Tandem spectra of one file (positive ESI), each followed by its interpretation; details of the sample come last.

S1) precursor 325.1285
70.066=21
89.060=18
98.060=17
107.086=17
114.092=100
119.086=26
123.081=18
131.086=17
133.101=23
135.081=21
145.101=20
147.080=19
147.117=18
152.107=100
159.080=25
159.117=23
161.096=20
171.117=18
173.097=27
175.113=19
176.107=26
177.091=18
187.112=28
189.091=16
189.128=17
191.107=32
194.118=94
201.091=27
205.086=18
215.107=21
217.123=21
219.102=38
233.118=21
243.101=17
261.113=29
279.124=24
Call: Precursor loses CH2O2 to 279.124, CH2O2 + H2O to 261.113. Fragments with one fitting formula: 152.107 C9H14NO+, 145.101 C11H13+, 135.081 C9H11O+, 131.086 C10H11+, 123.081 C8H11O+, 119.086 C9H11+, 114.092 C6H12NO+, 107.086 C8H11+, 98.060 C5H8NO+, 89.060 C4H9O2+, 70.066 C4H8N+. It comes off at 4.2 min.

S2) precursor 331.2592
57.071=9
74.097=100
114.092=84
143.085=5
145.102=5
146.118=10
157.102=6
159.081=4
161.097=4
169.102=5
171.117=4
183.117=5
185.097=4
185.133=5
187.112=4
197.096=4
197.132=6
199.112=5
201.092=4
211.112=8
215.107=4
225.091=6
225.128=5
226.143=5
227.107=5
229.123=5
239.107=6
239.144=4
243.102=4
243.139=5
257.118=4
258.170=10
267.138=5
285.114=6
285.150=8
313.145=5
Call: Tentative composition C17H35N2O4+. Confidence 0.52. It comes off at 4.2 min.
Peaks:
  57.071 = C4H9+
  74.097 = C4H12N+
  114.092 = C6H12NO+
  143.085 = C11H11+
  145.102 = C11H13+
  146.118 = C7H16NO2+
  157.102 = C12H13+
  159.081 = C11H11O+
  161.097 = C11H13O+
  169.102 = C13H13+
  171.117 = C13H15+
  185.133 = C14H17+
  258.170 = C13H24NO4+ (loss of C4H11N)

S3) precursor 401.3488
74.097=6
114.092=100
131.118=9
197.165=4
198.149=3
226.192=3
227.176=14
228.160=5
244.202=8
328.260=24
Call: Fragments with one fitting formula: 131.118 C6H15N2O+, 114.092 C6H12NO+, 74.097 C4H12N+. Tentative formulas, best first: C21H45N4O3+ (score 0.19, explains 73%). It comes off at 4.1 min.

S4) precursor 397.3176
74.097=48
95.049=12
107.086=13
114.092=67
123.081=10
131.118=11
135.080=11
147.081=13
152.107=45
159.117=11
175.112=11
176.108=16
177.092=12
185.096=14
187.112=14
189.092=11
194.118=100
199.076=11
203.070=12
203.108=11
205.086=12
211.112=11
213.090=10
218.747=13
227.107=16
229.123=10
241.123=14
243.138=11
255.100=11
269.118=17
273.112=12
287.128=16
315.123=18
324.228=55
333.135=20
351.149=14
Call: Fragments with one fitting formula: 159.117 C12H15+, 147.081 C10H11O+, 131.118 C6H15N2O+, 123.081 C8H11O+, 114.092 C6H12NO+, 107.086 C8H11+, 95.049 C6H7O+, 74.097 C4H12N+. Tentative formulas, best first: C21H41N4O3+ (score 0.38, explains 56%). It comes off at 4.1 min.

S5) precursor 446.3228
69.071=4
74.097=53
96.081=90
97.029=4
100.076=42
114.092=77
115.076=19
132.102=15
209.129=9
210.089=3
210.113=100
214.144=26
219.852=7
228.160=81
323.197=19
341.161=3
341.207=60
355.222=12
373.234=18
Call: Fragments with one fitting formula: 132.102 C6H14NO2+, 115.076 C6H11O2+, 114.092 C6H12NO+, 100.076 C5H10NO+, 96.081 C6H10N+, 74.097 C4H12N+. Tentative formulas, best first: C22H44N3O6+ (score 0.18, explains 73%). It comes off at 4.2 min.

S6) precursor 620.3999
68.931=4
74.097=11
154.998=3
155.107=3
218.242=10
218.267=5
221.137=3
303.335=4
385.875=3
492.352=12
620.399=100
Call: Tentative composition C30H55N5NaO7+. Another ion of the same compound would help confirm this. It comes off at 4.1 min.

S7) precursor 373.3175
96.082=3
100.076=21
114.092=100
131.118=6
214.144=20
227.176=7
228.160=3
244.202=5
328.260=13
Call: Precursor loses C2H7N to 328.260. Fragments with one fitting formula: 131.118 C6H15N2O+, 114.092 C6H12NO+, 100.076 C5H10NO+. Tentative formulas, best first: C19H41N4O3+ (score 0.36, explains 83%). It comes off at 4.1 min.

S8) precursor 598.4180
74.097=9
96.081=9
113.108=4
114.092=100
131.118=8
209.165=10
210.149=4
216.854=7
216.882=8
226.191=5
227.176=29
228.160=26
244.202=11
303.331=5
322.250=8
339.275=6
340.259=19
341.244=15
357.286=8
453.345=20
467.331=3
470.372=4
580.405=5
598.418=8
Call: C30H56N5O7+; most likely C30H55N5O7 as [M+H]+. No structure assigned. Confidence 0.82. It comes off at 4.1 min.
Candidates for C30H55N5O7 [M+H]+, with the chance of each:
  NC(=O)CCCCCNC(=O)CCCCCNC(=O)CCCCCNC(=O)CCCCCNC(=O)CCCCC(=O)O (in silico) 0.10
  something else 0.90
Peaks:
  74.097 = C4H12N+
  96.081 = C6H10N+
  113.108 = C6H13N2+
  114.092 = C6H12NO+
  131.118 = C6H15N2O+
  209.165 = C12H21N2O+
  227.176 = C12H23N2O2+
  228.160 = C12H22NO3+
  244.202 = C12H26N3O2+
  322.250 = C18H32N3O2+
  341.244 = C18H33N2O4+
  453.345 = C24H45N4O4+
  598.418 = C30H56N5O7+ precursor

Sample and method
Source given for the study: environmental samples
Acquired on: Q Exactive HF
Preparation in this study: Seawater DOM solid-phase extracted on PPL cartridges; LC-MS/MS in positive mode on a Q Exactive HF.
Run details: extract: PPL solid-phase extraction; material: seawater dissolved organic matter; method: LC-MS/MS positive mode, Q Exactive HF; setting: incubation experiment E2
Title: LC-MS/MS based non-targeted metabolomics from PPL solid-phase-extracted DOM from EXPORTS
